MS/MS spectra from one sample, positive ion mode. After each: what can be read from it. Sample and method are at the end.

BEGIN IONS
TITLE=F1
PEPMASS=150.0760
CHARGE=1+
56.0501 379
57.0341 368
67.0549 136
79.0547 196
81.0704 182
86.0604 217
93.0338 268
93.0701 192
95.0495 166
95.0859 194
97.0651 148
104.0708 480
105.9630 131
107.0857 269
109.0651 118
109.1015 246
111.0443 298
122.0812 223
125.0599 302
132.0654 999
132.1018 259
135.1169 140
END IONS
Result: Ion C5H12NO4+, likely [M+H]+ of C5H11NO4; structure open. RT 0.8 min.

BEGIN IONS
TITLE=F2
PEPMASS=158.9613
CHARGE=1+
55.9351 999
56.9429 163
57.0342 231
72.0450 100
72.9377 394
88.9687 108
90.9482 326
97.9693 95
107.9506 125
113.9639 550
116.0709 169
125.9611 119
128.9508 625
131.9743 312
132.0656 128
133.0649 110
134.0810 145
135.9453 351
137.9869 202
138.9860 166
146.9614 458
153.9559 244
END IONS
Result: Reads as inorganic or metal-containing ion. RT 0.8 min.

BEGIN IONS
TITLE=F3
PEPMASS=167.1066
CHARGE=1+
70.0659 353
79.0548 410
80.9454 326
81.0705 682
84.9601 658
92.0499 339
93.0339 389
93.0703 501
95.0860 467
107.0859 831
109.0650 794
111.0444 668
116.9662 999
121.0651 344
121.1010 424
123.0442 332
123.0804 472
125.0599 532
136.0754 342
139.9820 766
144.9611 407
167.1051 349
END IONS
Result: Mass differences fit C3H6 to 125.0599, C2H6O to 121.0651, C4H8 to 111.0444, C2H4O2 to 107.0859. Fragments with one fitting formula: 136.0754 C8H10NO+, 125.0599 C7H9O2+, 123.0804 C8H11O+, 123.0442 C7H7O2+, 121.0651 C8H9O+, 111.0444 C6H7O2+, 109.0650 C7H9O+, 107.0859 C8H11+, 95.0860 C7H11+, 93.0703 C7H9+, 93.0339 C6H5O+, 92.0499 C6H6N+. Often a marker: 136.0754 (tyrosine immonium); isomers are possible. RT 0.7 min.

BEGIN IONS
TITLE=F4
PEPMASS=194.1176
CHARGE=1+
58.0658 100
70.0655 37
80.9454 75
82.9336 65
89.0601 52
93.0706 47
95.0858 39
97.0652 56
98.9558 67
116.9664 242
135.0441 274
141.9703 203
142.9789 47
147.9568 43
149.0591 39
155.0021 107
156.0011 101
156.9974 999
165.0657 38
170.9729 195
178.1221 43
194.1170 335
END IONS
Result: Ion formula probably C11H16NO2+. This scan alone may not settle the call. Some main peaks are unassigned, so the spectrum may be mixed. RT 0.8 min.

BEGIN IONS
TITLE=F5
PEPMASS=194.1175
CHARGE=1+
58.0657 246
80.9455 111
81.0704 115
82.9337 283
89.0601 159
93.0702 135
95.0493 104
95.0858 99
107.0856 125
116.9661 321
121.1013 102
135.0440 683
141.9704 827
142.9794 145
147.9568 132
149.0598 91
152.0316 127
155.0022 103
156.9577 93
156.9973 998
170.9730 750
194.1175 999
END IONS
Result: Ion formula probably C11H16NO2+. Some main peaks are unassigned, so the spectrum may be mixed. RT 0.7 min.

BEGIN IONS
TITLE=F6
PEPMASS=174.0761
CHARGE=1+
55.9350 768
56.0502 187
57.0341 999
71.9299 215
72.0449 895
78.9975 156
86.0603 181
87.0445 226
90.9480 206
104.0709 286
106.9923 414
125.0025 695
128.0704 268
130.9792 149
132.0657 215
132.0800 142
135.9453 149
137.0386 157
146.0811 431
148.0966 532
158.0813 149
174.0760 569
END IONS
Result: Ion formula probably C7H12NO4+. RT 0.7 min.

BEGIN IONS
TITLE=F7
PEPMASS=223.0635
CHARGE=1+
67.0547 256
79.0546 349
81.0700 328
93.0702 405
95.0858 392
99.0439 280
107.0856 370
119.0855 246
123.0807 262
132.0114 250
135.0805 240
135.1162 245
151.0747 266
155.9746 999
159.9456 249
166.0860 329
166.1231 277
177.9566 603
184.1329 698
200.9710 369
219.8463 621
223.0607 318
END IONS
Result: Fragments with one fitting formula: 135.0805 C9H11O+, 119.0855 C9H11+, 107.0856 C8H11+, 99.0439 C5H7O2+, 95.0858 C7H11+, 93.0702 C7H9+, 81.0700 C6H9+, 79.0546 C6H7+, 67.0547 C5H7+. RT 0.7 min.

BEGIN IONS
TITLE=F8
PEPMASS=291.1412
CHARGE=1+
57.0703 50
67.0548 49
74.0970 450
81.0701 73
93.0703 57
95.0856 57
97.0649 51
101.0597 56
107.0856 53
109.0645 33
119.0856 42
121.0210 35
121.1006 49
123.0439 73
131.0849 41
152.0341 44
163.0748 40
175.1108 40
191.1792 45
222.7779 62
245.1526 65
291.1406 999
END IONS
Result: Fragments with one fitting formula: 123.0439 C7H7O2+, 119.0856 C9H11+, 109.0645 C7H9O+, 107.0856 C8H11+, 101.0597 C5H9O2+, 97.0649 C6H9O+, 95.0856 C7H11+, 93.0703 C7H9+, 81.0701 C6H9+, 74.0970 C4H12N+, 57.0703 C4H9+. RT 0.7 min.

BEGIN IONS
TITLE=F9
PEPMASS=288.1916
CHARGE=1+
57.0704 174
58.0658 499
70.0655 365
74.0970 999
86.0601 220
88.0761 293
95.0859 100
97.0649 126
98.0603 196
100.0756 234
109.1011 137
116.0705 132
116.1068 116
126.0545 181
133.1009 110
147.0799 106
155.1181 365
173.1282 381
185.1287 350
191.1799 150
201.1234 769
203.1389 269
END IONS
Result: Ion formula probably C13H26N3O4+. The call may need more than this one scan. RT 0.8 min.
Assigned peaks: 203.1389 = C9H19N2O3+ (C4H7NO lost) | 201.1234 = C9H17N2O3+ (C4H9NO lost) | 185.1287 = C9H17N2O2+ (C4H9NO2 lost) | 173.1282 = C8H17N2O2+ (C5H9NO2 lost) | 155.1181 = C8H15N2O+ (C5H11NO3 lost) | 147.0799 = C10H11O+ (C3H15N3O3 lost) | 126.0545 = C6H8NO2+ (C7H18N2O2 lost) | 116.1068 = C6H14NO+ (C7H12N2O3 lost) | 116.0705 = C5H10NO2+ (C8H16N2O2 lost) | 109.1011 = C8H13+ (C5H13N3O4 lost) | 100.0756 = C5H10NO+ (C8H16N2O3 lost) | 98.0603 = C5H8NO+ (C8H18N2O3 lost) | 97.0649 = C6H9O+ (C7H17N3O3 lost) | 95.0859 = C7H11+ (C6H15N3O4 lost) | 88.0761 = C4H10NO+ | 86.0601 = C4H8NO+ | 74.0970 = C4H12N+ | 70.0655 = C4H8N+ | 58.0658 = C3H8N+ | 57.0704 = C4H9+

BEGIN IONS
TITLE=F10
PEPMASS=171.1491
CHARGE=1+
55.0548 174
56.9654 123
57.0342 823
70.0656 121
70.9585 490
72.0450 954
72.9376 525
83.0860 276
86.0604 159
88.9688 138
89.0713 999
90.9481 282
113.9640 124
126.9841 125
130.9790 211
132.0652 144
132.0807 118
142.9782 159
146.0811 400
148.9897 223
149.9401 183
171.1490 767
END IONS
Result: Ion C9H19N2O+, likely [M+H]+ of C9H18N2O; structure open. RT 0.8 min.

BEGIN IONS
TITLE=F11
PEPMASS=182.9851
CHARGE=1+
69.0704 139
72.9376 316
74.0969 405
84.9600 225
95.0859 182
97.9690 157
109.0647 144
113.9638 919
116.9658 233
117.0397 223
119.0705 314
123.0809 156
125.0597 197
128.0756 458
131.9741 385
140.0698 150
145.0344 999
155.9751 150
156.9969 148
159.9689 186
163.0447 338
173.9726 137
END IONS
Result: Likely iron adduct ion: FeC5H7N2O2+. This scan alone may not settle the call. RT 0.8 min.

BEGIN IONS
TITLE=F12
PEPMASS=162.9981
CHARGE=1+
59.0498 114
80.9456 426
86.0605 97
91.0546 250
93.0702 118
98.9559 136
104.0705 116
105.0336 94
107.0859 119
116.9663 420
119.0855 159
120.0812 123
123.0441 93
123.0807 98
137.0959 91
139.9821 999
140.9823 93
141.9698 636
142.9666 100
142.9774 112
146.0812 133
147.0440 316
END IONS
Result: Reads as inorganic or metal-containing ion. This scan alone may not settle the call. RT 0.7 min.

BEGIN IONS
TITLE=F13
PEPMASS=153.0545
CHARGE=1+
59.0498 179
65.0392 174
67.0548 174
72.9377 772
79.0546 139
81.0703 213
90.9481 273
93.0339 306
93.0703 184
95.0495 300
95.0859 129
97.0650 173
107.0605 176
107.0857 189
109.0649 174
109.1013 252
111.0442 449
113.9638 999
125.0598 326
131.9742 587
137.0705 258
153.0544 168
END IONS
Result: The ion is C8H9O3+. Some main peaks are unassigned, so the spectrum may be mixed. RT 0.7 min.

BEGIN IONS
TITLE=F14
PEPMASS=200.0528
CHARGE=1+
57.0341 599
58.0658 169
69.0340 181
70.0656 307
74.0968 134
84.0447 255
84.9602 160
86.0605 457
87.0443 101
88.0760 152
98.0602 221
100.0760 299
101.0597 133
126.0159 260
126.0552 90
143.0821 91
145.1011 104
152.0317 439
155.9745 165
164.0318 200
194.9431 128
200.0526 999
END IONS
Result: Mass differences fit 2 H2O to 164.0318. Fragments with one fitting formula: 101.0597 C5H9O2+, 100.0760 C5H10NO+, 98.0602 C5H8NO+, 88.0760 C4H10NO+, 87.0443 C4H7O2+, 86.0605 C4H8NO+, 84.0447 C4H6NO+, 70.0656 C4H8N+, 69.0340 C4H5O+. Often a marker: 84.0447 (glutamate or glutamine fragment), 70.0656 (proline immonium); isomers are possible. RT 0.7 min.

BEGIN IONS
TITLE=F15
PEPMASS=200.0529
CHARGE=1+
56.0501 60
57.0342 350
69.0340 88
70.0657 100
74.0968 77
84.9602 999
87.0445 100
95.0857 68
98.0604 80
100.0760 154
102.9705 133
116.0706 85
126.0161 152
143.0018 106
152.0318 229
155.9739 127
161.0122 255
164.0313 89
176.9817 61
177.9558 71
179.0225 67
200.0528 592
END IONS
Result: Fragments with one fitting formula: 116.0706 C5H10NO2+, 100.0760 C5H10NO+, 98.0604 C5H8NO+, 87.0445 C4H7O2+, 69.0340 C4H5O+. RT 0.8 min.

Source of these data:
Source given for the study: environmental samples
Instrument: Q Exactive HF
Preparation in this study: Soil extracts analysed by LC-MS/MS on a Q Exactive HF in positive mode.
Setting: forest
Method: positive mode LC-MS/MS, Q Exactive HF
Material: forest soil
Data set: Tuebingen Forest Soil Meta-Metabolome
